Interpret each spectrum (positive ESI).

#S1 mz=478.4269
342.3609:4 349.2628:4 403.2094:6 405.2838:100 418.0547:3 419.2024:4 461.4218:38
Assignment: Tentative composition C30H56NO3+. This scan alone may not settle the call. Much of the strong signal is not assigned to this ion. Retention 1064 s.

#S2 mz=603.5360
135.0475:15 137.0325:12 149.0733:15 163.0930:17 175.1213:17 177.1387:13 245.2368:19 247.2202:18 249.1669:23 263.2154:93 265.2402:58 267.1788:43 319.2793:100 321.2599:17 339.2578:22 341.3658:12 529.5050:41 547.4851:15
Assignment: Tentative composition C39H71O4+. This scan alone may not settle the call. Much of the strong signal is not assigned to this ion. Retention 1069 s.

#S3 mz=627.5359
91.0545:24[C7H7+] 93.0702:16[C7H9+] 95.0859:42[C7H11+] 97.1015:17[C7H13+] 105.0703:22[C8H9+] 107.0859:10[C8H11+] 109.1016:23[C8H13+] 117.0703:9[C9H9+] 119.0860:28[C9H11+] 121.1016:12[C9H13+] 123.1173:13[C9H15+] 131.0860:11[C10H11+] 133.1017:22[C10H13+] 147.1174:10[C11H15+] 203.1805:25[C15H23+] 341.3065:100[C21H41O3+] 395.3170:11[C24H43O4+] 627.5369:38[C41H71O4+ (precursor)]
Assignment: Tentative composition C41H71O4+. Retention 1090 s.

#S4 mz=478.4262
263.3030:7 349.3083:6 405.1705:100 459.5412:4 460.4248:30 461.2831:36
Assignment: Tentative composition C30H56NO3+. This scan alone may not settle the call. Much of the strong signal is not assigned to this ion. Retention 1095 s.

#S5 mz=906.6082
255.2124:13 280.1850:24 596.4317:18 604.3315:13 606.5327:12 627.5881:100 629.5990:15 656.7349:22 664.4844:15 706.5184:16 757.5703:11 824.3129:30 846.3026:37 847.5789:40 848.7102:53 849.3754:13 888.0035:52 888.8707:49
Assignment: Tentative composition C47H89NO13P+. This scan alone may not settle the call. Much of the strong signal is not assigned to this ion. Retention 1098 s.

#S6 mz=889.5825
341.3154:3 345.3281:11 583.1702:4 603.6842:4 605.3766:6 629.5280:100[C37H74O5P+] 871.7114:12
Assignment: A weak lead: PI 38:3, C47H85O13P, [M+H]+. This scan alone may not settle the call. Confidence 0.68. Retention 1101 s.

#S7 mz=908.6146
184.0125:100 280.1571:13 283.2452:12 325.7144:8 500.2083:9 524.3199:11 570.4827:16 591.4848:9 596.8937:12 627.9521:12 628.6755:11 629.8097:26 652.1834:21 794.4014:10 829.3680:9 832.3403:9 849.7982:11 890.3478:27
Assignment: Tentative composition C47H89NO13P+. What was isolated is the M+2 isotope of that ion. Retention 1103 s.

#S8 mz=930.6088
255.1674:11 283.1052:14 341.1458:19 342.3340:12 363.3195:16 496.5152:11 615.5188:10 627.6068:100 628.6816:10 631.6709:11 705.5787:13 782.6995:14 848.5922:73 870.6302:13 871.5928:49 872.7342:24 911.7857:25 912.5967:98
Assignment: Tentative composition C49H89NO13P+. This scan alone may not settle the call. Retention 1106 s.

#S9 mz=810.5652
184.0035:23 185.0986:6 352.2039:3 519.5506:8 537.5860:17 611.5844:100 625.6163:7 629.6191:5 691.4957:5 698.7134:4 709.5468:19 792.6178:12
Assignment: Tentative composition C45H81NO9P+. This scan alone may not settle the call. Retention 1138 s.

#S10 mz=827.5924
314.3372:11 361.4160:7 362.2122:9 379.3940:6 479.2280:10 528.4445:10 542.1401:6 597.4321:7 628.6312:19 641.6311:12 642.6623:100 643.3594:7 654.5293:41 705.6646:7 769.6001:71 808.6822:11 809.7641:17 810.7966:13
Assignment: Tentative composition C45H84N2O9P+. This ion alone may not settle the call. Retention 1138 s.

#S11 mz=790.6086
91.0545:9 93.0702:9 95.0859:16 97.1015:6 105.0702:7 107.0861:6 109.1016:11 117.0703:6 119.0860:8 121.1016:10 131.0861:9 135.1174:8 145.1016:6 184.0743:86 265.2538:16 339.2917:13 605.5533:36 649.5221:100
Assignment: Fragments with one fitting formula: 145.1016 C11H13+, 135.1174 C10H15+, 131.0861 C10H11+, 121.1016 C9H13+, 119.0860 C9H11+, 117.0703 C9H9+, 109.1016 C8H13+, 107.0861 C8H11+, 105.0702 C8H9+, 97.1015 C7H13+, 95.0859 C7H11+, 93.0702 C7H9+, 91.0545 C7H7+. Retention 1160 s.

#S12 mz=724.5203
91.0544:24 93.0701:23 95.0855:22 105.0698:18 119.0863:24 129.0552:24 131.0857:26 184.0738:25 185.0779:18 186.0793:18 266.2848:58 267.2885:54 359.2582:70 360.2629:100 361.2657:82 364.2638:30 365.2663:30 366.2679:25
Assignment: Ion formula C41H73NO7P+; adduct and structure open. What was isolated is the M+2 isotope of that ion. Confidence 0.94. Retention 1164 s.

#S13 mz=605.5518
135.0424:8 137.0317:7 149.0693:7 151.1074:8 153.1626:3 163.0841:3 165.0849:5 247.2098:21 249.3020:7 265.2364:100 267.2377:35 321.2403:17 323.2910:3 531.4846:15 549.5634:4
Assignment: Ion formula C39H73O4+; adduct and structure open. This scan alone may not settle the call. Much of the strong signal is not assigned to this ion. Retention 1167 s.

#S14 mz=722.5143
184.0119:4 359.2454:34 364.2279:100[C24H30NO2+] 704.4811:18[C41H69O7P+•]
Assignment: Ion formula C41H73NO7P+; adduct and structure open. This scan alone may not settle the call. Confidence 0.95. Retention 1170 s.

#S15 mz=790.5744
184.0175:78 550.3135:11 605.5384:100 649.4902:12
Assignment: Tentative composition C46H81NO7P+. This scan alone may not settle the call. Retention 1179 s.

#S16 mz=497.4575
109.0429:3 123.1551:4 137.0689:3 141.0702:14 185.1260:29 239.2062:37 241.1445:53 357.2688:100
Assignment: Tentative composition C31H61O4+. This scan alone may not settle the call. Much of the strong signal is not assigned to this ion. Retention 1191 s.

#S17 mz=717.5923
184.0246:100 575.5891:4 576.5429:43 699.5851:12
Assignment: Tentative composition C40H82N2O6P+. This scan alone may not settle the call. Retention 1193 s.

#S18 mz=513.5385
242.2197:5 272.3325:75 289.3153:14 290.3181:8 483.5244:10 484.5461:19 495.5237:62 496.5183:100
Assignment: Likely inorganic or metal-containing ion. This scan alone may not settle the call. Confidence 0.78. Retention 1215 s.

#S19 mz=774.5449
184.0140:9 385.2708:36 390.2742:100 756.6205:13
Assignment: Tentative composition C45H77NO7P+. Retention 1217 s.

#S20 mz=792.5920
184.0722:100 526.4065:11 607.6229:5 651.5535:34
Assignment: Tentative composition C46H83NO7P+. Retention 1223 s.

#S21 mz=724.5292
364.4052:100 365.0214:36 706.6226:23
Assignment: Tentative composition C41H75NO7P+. Retention 1235 s.

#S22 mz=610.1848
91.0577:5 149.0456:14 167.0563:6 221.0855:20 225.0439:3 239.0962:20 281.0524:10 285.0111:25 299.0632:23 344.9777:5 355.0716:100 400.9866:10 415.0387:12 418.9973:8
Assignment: Likely siloxane background ion. Confidence 0.95. Retention 1256 s.

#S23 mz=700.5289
337.3041:32 364.2856:100[C22H38NO3+] 390.3037:10 682.5838:17
Assignment: Ion formula C39H75NO7P+; adduct and structure open. This scan alone may not settle the call. Confidence 0.97. Retention 1260 s.

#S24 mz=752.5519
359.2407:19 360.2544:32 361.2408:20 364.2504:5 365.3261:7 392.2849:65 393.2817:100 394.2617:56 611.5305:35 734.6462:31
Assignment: Tentative composition C43H77NO7P+. What was isolated is the M+2 isotope of that ion. Retention 1279 s.

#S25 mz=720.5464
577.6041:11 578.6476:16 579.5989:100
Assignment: Tentative composition C39H77NO8P+. What was isolated is the M+2 isotope of that ion. Retention 1281 s.

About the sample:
Source: Homo sapiens
Acquired on: LTQ Orbitrap Velos
Treatment: SARS-CoV-2 infection (USA-WA1/2020)
Strain: HEK293T-ACE2
Material: cells
Dataset: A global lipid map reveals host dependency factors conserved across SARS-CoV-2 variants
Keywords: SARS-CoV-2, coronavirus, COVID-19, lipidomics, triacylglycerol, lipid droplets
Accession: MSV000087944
